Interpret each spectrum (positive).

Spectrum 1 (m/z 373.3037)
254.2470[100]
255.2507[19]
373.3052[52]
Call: [M+H]+ of C20H40N2O4; a weak lead is CCCCCCCCCCCCCC(=O)NCCN(CCO)CC(=O)O or something close to it. Class: Carboxylic acids and derivatives. This scan alone may not settle the call. (p = 0.56). Observed at 5.1 min.
Assigned peaks: m/z 373.3052 C20H41N2O4+ precursor; m/z 254.2470 C16H32NO+
Candidates for C20H40N2O4 [M+H]+, with the chance of each: CCCCCCCCCCCCCC(=O)NCCN(CCO)CC(=O)O, p=56%; not listed, p=44%

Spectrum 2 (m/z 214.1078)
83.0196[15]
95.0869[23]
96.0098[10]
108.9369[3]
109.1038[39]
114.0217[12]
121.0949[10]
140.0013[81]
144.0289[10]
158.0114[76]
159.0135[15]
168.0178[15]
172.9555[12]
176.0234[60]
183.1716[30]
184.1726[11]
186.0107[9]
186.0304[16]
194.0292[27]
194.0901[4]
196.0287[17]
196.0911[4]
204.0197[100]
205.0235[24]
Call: Small ions: 96.0098 C4H2NO2+, 95.0869 C7H11+. Observed at 5.2 min.

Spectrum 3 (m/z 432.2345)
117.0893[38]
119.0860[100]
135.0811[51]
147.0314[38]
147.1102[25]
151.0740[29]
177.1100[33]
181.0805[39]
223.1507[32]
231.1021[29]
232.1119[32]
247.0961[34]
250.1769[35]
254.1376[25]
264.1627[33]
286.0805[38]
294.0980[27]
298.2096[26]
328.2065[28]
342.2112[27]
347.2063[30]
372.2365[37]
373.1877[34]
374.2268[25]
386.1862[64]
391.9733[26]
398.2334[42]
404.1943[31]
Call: Tentative composition C24H34NO6+. This scan alone may not settle the call. (p = 0.79). Observed at 5.2 min.
Assigned peaks: m/z 294.0980 C14H16NO6+; m/z 264.1627 C15H22NO3+; m/z 254.1376 C13H20NO4+; m/z 247.0961 C14H15O4+; m/z 232.1119 C17H14N+; m/z 231.1021 C14H15O3+; m/z 223.1507 C17H19+; m/z 151.0740 C9H11O2+; m/z 135.0811 C9H11O+; m/z 119.0860 C9H11+; m/z 117.0893 C6H13O2+

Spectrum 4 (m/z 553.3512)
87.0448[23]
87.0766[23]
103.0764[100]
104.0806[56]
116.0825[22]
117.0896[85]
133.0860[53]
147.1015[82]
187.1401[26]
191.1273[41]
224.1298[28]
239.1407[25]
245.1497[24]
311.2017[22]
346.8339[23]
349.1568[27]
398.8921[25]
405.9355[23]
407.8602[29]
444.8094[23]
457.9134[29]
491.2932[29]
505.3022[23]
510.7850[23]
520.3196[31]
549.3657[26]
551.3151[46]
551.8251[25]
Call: Small ions: 104.0806 C3H10N3O+, 87.0448 C4H7O2+. Observed at 5.3 min.

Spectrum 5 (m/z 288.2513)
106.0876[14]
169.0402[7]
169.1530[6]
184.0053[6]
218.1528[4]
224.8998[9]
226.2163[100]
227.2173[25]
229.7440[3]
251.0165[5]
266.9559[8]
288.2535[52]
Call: [M+H]+ of C16H33NO3; a weak lead is Lauryl diethanolamide, CCCCCCCCCCCC(=O)N(CCO)CCO or something close to it. This scan alone may not settle the call. (p = 0.52). Observed at 5.4 min.
Assigned peaks: m/z 288.2535 C16H34NO3+ precursor; m/z 226.2163 C14H28NO+; m/z 106.0876 C4H12NO2+
Candidates for C16H33NO3 [M+H]+, with the chance of each: Lauryl diethanolamide, CCCCCCCCCCCC(=O)N(CCO)CCO, p=52%; not listed, p=48%

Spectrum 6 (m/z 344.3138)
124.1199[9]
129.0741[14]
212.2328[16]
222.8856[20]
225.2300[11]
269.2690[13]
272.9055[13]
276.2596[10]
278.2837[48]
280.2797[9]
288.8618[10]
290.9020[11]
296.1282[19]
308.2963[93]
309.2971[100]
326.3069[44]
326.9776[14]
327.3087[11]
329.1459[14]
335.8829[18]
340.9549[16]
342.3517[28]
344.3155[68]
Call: Tentative composition C20H42NO3+. Observed at 5.4 min.

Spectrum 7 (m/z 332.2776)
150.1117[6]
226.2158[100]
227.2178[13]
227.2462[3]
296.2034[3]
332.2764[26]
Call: Tentative composition C18H38NO4+. This scan alone may not settle the call. (p = 0.73). Observed at 5.4 min.
Assigned peaks: m/z 332.2764 C18H38NO4+ precursor; m/z 226.2158 C14H28NO+; m/z 150.1117 C6H16NO3+
Candidates for C18H37NO4 [M+H]+, with the chance of each: CCCCCCCCCCCC(=O)N(CCO)CCOCCO (in silico), p=13%; not listed, p=87%

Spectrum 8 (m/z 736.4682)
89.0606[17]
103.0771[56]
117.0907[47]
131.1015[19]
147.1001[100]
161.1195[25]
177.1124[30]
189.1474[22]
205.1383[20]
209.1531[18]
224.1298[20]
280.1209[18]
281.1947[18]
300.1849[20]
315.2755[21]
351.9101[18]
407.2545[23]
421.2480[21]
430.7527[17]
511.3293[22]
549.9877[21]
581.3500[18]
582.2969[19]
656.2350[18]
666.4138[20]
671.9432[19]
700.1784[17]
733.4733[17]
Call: Small ions: 103.0771 C5H11O2+, 89.0606 C4H9O2+. Commonly read as 89.0606 (polyethylene glycol unit), though other structures fit. Observed at 5.4 min.

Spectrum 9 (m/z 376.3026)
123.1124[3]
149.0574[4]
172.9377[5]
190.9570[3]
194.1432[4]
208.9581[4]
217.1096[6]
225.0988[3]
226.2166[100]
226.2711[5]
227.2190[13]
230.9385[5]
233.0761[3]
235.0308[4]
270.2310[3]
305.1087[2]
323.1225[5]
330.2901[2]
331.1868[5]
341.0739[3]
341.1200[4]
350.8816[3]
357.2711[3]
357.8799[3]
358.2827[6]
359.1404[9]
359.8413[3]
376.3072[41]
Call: Ion C20H42NO5+, likely [M+H]+ of C20H41NO5; structure open. This scan alone may not settle the call. (p = 0.76). Observed at 5.4 min.
Assigned peaks: m/z 376.3072 C20H42NO5+ precursor; m/z 226.2166 C14H28NO+

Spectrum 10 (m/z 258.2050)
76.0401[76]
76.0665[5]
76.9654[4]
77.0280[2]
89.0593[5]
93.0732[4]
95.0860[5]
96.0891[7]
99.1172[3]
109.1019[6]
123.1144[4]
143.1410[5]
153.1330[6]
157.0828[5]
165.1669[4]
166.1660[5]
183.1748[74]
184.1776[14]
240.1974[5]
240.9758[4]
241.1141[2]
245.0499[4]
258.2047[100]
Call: [M+H]+ of C14H27NO3; a weak lead is N-Lauroylglycine, CCCCCCCCCCCC(=O)NCC(=O)O or something close to it. This scan alone may not settle the call. (p = 0.64). Observed at 5.4 min.
Assigned peaks: m/z 258.2047 C14H28NO3+ precursor; m/z 240.1974 C14H26NO2+; m/z 183.1748 C12H23O+; m/z 109.1019 C8H13+; m/z 99.1172 C7H15+; m/z 95.0860 C7H11+; m/z 76.0401 C2H6NO2+
Candidates for C14H27NO3 [M+H]+, with the chance of each: N-Lauroylglycine, CCCCCCCCCCCC(=O)NCC(=O)O, p=64%; not listed, p=36%

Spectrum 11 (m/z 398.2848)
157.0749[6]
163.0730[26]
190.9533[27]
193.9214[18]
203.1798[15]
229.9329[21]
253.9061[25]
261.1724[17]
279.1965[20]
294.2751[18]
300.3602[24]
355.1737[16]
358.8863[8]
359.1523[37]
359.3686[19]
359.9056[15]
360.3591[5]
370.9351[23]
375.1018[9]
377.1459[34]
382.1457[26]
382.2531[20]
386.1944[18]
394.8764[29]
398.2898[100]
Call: Tentative composition C20H41NNaO5+. Another ion of the same compound would help confirm this. Some main peaks are unassigned, so the spectrum may be mixed. Observed at 5.4 min.

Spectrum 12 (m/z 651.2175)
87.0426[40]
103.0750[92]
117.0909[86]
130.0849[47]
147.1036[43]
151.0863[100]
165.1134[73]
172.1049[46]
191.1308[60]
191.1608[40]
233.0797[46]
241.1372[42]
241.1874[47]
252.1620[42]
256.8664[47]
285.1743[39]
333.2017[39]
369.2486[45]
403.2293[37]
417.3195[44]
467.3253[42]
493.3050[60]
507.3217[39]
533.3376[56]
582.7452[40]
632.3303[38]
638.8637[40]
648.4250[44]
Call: Tentative composition C36H36NaO10+. Another ion of the same compound would help confirm this. Some main peaks are unassigned, so the spectrum may be mixed. Observed at 5.4 min.

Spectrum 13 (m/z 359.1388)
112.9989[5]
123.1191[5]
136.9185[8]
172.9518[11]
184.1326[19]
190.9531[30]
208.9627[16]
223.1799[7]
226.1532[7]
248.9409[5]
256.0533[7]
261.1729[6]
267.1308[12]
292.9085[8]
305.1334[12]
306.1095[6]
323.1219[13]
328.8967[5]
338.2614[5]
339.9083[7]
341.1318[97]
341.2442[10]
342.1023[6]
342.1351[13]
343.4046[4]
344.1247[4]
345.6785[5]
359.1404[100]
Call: Tentative composition C22H19N2O3+. Another ion of the same compound would help confirm this. (p = 0.54). Observed at 5.4 min.
Assigned peaks: m/z 359.1404 C22H19N2O3+ precursor; m/z 341.1318 C22H17N2O2+; m/z 323.1219 C22H15N2O+; m/z 306.1095 C19H16NO3+; m/z 112.9989 C3HN2O3+

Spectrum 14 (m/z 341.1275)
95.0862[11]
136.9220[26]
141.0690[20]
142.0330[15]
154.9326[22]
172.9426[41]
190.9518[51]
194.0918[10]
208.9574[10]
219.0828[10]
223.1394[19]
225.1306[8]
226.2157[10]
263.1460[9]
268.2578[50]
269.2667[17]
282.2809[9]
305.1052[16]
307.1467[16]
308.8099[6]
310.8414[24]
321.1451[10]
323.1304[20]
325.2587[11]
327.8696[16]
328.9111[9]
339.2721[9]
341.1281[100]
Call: Neutral losses: 2 H2O to 305.1052. Small ions: 95.0862 C7H11+. Observed at 5.5 min.

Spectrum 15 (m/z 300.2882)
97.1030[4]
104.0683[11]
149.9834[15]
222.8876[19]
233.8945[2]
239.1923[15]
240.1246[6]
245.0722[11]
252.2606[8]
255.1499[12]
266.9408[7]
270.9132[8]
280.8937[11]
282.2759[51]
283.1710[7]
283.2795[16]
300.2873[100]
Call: Tentative composition C18H38NO2+. This scan alone may not settle the call. Observed at 5.5 min.

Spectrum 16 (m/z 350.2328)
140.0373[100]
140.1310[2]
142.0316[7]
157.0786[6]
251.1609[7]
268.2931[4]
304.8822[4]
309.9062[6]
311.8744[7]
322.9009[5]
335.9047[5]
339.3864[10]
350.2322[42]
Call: [M+H]+ of C17H35NO4S; a weak lead is 2-[methyl(tetradecanoyl)amino]ethanesulfonic acid, CCCCCCCCCCCCCC(=O)N(C)CCS(=O)(=O)O or something close to it. Class: Fatty Acyls. This scan alone may not settle the call. (p = 0.62). Observed at 5.6 min.
Assigned peaks: m/z 350.2322 C17H36NO4S+ precursor; m/z 142.0316 C6H8NOS+; m/z 140.0373 C3H10NO3S+
Candidates for C17H35NO4S [M+H]+, with the chance of each: 2-[methyl(tetradecanoyl)amino]ethanesulfonic acid, CCCCCCCCCCCCCC(=O)N(C)CCS(=O)(=O)O, p=62%; not listed, p=38%

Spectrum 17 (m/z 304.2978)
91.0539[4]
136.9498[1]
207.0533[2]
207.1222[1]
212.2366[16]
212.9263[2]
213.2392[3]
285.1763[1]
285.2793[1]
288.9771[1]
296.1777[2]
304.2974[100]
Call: Composition C21H38N+; not identified further. Class: Benzene and substituted derivatives. This scan alone may not settle the call. (p = 0.97). Observed at 5.7 min.
Assigned peaks: m/z 304.2974 C21H38N+ precursor; m/z 212.2366 C14H30N+; m/z 91.0539 C7H7+

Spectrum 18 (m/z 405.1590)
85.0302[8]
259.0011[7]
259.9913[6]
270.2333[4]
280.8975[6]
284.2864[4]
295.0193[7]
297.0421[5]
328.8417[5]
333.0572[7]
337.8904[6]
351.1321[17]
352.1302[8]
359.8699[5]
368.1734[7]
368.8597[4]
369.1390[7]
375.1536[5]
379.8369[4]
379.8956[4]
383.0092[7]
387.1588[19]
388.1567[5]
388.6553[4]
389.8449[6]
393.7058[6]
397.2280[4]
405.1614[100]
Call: Neutral losses: 2 H2O to 369.1390. Small ions: 85.0302 C4H5O2+. Observed at 5.8 min.

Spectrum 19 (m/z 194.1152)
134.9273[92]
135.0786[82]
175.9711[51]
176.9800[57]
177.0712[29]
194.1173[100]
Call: Tentative composition C11H16NO2+. This scan alone may not settle the call. Some main peaks are unassigned, so the spectrum may be mixed. Observed at 5.8 min.

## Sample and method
Organism: Homo sapiens
Mass spectrometer: maXis
Run details: extract: ethanol-water 1:1; material: facial skin swab; method: C18 reverse phase, ESI positive, maXis; clinical group: healthy
Study: Shiseido skin samples
Repository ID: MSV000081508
